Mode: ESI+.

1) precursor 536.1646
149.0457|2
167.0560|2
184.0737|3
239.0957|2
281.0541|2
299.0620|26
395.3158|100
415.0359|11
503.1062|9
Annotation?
Likely siloxane background ion. RT = 772 s

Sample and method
Source: Mus musculus
Acquired on: Q Exactive
Study design: LC-MS/MS data from mouse whole brain lipid extracts and lipid standard mixes were acquired to support FDR-controlled metabolite annotation for imaging mass spectrometry. The runs differ mainly in collision energy and sample type (brain extract vs standard mix).
Run details: extract: chloroform lipid extract, 3x diluted; genotype: wild type; material: whole brain
Title: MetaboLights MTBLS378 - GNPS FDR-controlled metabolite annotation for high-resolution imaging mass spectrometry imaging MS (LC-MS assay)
Keywords: GNPS Metabolomics MetaboLights
Accession: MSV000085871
